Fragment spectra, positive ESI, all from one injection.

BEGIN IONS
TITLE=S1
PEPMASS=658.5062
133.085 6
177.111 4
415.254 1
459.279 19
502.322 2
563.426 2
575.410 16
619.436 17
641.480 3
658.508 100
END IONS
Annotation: Ion C33H72NO11+, likely [M+NH4]+ of C33H68O11; structure open. Observed at 2.0 min.

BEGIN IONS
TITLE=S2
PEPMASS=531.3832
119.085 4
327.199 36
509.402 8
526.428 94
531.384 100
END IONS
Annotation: Composition C27H56NaO8+; not identified further. Another ion of the same compound would help confirm this. Observed at 2.0 min.

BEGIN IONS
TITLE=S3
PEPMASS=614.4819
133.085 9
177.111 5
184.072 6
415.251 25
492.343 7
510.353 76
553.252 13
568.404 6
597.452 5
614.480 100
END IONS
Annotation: Ion C31H68NO10+, likely [M+NH4]+ of C31H64O10; structure open. Observed at 2.1 min.

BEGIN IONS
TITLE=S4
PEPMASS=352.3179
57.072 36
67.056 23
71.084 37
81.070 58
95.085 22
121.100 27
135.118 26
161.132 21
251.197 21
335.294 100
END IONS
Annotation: By mass alone: 135.118 C10H15+, 95.085 C7H11+, 81.070 C6H9+. Observed at 2.1 min.

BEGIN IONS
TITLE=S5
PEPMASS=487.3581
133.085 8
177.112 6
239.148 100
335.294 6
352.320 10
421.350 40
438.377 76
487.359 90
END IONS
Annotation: Ion C25H52NaO7+, likely [M+Na]+ of C25H52O7; structure open. Another ion of the same compound would help confirm this. Observed at 2.1 min.
Assigned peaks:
  m/z 239.148 C10H23O6+
  m/z 421.350 C23H49O6+ (C2H3NaO lost)
  m/z 487.359 C25H52NaO7+ precursor

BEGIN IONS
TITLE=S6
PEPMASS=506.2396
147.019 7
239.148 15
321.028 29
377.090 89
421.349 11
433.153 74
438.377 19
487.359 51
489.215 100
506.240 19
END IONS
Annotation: Ion C23H42NO7P2+, likely [M+NH4]+ of C23H38O7P2; structure open. Observed at 2.1 min.
Ranked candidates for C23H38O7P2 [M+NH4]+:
  CC(C)(C)c1cc(C(C)(C)C)c(OP2OCC3(CO2)COP(=O)(O)OC3)c(C(C)(C)C)c1 (in silico): 0.18
  something else: 0.82
Assigned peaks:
  m/z 147.019 C5H8O3P+
  m/z 321.028 C11H15O7P2+
  m/z 377.090 C15H23O7P2+
  m/z 433.153 C19H31O7P2+ (C4H11N lost)
  m/z 489.215 C23H39O7P2+ (NH3 lost)
  m/z 506.240 C23H42NO7P2+ precursor

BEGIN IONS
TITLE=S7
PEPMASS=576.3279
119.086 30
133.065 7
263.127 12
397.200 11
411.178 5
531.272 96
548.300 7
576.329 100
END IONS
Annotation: Mass differences fit C2H7N to 531.272. By mass alone: 119.086 C9H11+. Formula candidates: C28H51NO9P+ (92% of fragment height). Observed at 2.1 min.

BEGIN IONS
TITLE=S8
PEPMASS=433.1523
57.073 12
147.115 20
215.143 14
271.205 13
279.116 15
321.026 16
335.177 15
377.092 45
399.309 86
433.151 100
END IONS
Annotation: Mass differences fit C4H8 to 377.092, H3PO4 to 335.177. Observed at 2.1 min.

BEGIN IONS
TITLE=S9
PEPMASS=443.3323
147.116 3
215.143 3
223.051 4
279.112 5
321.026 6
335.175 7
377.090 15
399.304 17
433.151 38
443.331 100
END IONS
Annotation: Composition C23H48NaO6+; not identified further. Another ion of the same compound would help confirm this. Observed at 2.1 min.

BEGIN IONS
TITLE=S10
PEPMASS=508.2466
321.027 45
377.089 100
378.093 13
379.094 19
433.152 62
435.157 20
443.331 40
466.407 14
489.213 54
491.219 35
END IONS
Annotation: Mass differences fit NH3 to 491.219. Observed at 2.1 min.

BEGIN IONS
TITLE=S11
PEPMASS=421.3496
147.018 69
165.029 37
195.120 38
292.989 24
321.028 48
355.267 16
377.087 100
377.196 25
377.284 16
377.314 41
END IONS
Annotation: Best ion formula, uncertain: C23H49O6+. This scan alone may not settle the call. Much of the strong signal is not assigned to this ion. Observed at 2.2 min.

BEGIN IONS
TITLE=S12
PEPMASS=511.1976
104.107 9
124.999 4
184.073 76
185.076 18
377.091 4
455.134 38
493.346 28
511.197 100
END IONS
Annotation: Mass differences fit C4H8 to 455.134. By mass alone: 104.107 C5H14NO+. Observed at 2.2 min.

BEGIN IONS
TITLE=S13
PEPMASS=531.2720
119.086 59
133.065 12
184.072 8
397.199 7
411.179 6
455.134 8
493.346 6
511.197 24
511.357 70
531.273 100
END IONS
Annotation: Best ion formula, uncertain: C33H39O6+. Another ion of the same compound would help confirm this. Observed at 2.2 min.

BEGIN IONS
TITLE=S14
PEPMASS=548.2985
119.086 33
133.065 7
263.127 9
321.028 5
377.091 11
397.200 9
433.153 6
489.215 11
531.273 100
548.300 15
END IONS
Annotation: Ion C33H42NO6+, likely [M+NH4]+ of C33H38O6; structure open. Observed at 2.3 min.
Assigned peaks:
  m/z 119.086 C9H11+
  m/z 133.065 C9H9O+
  m/z 263.127 C15H19O4+
  m/z 397.200 C24H29O5+
  m/z 531.273 C33H39O6+ (NH3 lost)
  m/z 548.300 C33H42NO6+ precursor

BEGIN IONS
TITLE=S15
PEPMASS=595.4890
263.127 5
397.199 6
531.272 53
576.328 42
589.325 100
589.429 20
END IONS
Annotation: Best ion formula, uncertain: C36H67O6+. Another ion of the same compound would help confirm this. Much of the strong signal is not assigned to this ion. Observed at 2.3 min.

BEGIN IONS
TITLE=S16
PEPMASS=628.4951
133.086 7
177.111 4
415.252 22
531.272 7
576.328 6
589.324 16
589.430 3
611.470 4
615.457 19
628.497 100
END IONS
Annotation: Ion C32H70NO10+, likely [M+NH4]+ of C32H66O10; structure open. Observed at 2.3 min.

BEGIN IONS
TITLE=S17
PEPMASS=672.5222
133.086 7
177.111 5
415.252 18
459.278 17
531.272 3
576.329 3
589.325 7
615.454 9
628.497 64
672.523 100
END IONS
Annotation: Composition C34H74NO11+; not identified further. This scan alone may not settle the call. Observed at 2.3 min.

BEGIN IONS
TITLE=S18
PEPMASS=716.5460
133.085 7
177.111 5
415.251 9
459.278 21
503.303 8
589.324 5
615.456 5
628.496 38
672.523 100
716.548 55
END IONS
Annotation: Best ion formula, uncertain: C36H78NO12+. Observed at 2.3 min.

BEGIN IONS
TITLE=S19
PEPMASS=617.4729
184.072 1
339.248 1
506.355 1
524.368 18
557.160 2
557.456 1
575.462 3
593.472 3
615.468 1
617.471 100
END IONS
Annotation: Best ion formula, uncertain: C36H66NaO6+. This scan alone may not settle the call. Observed at 2.3 min.

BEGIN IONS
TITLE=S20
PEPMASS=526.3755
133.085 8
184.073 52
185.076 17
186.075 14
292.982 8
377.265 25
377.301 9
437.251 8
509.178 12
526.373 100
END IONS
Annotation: Best ion formula, uncertain: C26H55NO7P+. The selected precursor is its M+2 isotope peak. Observed at 2.3 min.

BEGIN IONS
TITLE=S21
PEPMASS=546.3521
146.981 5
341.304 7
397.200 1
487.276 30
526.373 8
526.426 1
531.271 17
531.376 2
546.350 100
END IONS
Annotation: Tentatively the lipid LPC 18:0 (C26H54NO7P, [M+Na]+). Observed at 2.4 min.
Assigned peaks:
  m/z 146.981 C2H5NaO4P+
  m/z 341.304 C21H41O3+
  m/z 487.276 C23H45NaO7P+ (C3H9N lost)
  m/z 546.350 C26H54NNaO7P+ precursor

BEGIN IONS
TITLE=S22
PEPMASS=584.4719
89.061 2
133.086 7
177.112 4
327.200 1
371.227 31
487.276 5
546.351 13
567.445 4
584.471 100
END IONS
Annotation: [M+NH4]+ of C30H62O9; a weak lead is CCCCCCCCCCCCCCOCCOCCOCCOCCOCCOCCOCCOCCO or something close to it. Class: Organooxygen compounds. Observed at 2.4 min.
Ranked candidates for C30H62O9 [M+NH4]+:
  CCCCCCCCCCCCCCOCCOCCOCCOCCOCCOCCOCCOCCO: 0.42
  CCCCCCCCCCCCC(C)OCCOCCOCCOCCOCCOCCOCCOCCO (in silico): 0.05
  something else: 0.53
Assigned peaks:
  m/z 133.086 C6H13O3+
  m/z 177.112 C8H17O4+
  m/z 327.200 C14H31O8+
  m/z 371.227 C16H35O9+
  m/z 567.445 C30H63O9+ (NH3 lost)
  m/z 584.471 C30H66NO9+ precursor

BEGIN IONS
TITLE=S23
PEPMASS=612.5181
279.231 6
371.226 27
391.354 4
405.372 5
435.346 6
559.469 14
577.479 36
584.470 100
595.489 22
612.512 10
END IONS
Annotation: Ion C36H70NO6+, likely [M+NH4]+ of C36H66O6; structure open. Much of the strong signal is not assigned to this ion. Observed at 2.4 min.

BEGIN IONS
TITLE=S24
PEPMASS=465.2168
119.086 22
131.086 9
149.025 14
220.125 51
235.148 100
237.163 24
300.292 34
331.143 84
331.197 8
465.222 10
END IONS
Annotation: By mass alone: 131.086 C10H11+, 119.086 C9H11+. Observed at 2.4 min.

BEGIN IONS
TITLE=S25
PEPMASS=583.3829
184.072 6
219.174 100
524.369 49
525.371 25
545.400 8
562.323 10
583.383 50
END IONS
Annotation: Best ion formula, uncertain: C33H51N4O5+. Observed at 2.5 min.
Ranked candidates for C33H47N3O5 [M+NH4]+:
  CC(C)(C)c1cc(Cn2c(=O)[nH]c(=O)n(Cc3cc(C(C)(C)C)c(O)c(C(C)(C)C)c3)c2=O)cc(C(C)(C)C)c1O: 0.46
  something else: 0.54
Assigned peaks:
  m/z 184.072 C7H10N3O3+
  m/z 219.174 C15H23O+
  m/z 524.369 C31H48N4O3+•
  m/z 525.371 C32H49N2O4+ (CH2N2O lost)
  m/z 583.383 C33H51N4O5+ precursor

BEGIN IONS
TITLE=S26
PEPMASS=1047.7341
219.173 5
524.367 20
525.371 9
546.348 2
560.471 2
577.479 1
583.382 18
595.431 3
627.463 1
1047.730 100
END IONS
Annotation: Composition C52H109N2O14P2+; not identified further. Another ion of the same compound would help confirm this. Observed at 2.5 min.

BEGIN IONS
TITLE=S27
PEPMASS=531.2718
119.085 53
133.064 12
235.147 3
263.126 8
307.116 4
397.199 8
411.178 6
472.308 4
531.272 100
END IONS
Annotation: By mass alone: 119.085 C9H11+. Formula candidates: C33H39O6+ (92% of fragment height); C26H44O9P+ (92% of fragment height); C25H43N2O8S+ (92% of fragment height). Observed at 2.6 min.

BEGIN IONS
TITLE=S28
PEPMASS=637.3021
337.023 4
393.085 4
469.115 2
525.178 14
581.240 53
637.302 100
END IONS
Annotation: Best ion formula, uncertain: C33H51O8P2+. Another ion of the same compound would help confirm this. Observed at 2.6 min.
Assigned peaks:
  m/z 337.023 C11H15O8P2+
  m/z 393.085 C15H23O8P2+
  m/z 469.115 C21H27O8P2+
  m/z 525.178 C25H35O8P2+
  m/z 581.240 C29H43O8P2+ (C4H8 lost)
  m/z 637.302 C33H51O8P2+ precursor

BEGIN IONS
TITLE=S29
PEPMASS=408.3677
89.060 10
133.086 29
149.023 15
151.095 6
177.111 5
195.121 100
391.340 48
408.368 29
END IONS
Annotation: [M+NH4]+ of C22H46O5; a weak lead is 2-[2-[2-(2-tetradecoxyethoxy)ethoxy]ethoxy]ethanol, CCCCCCCCCCCCCCOCCOCCOCCOCCO or something close to it. Class: Organooxygen compounds. Observed at 2.6 min.
Ranked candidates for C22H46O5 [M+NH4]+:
  2-[2-[2-(2-tetradecoxyethoxy)ethoxy]ethoxy]ethanol, CCCCCCCCCCCCCCOCCOCCOCCOCCO: 0.50
  something else: 0.50
Assigned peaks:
  m/z 151.095 C6H15O4+
  m/z 195.121 C8H19O5+
  m/z 391.340 C22H47O5+ (NH3 lost)
  m/z 408.368 C22H50NO5+ precursor

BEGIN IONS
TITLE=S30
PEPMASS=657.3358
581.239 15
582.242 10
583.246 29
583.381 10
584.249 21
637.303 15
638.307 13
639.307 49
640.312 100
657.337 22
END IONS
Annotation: Mass differences fit NH3 to 640.312. Observed at 2.7 min.

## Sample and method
Species: Homo sapiens
Study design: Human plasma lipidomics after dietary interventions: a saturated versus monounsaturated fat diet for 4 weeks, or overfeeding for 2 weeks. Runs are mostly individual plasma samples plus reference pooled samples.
This injection: material: plasma
Project: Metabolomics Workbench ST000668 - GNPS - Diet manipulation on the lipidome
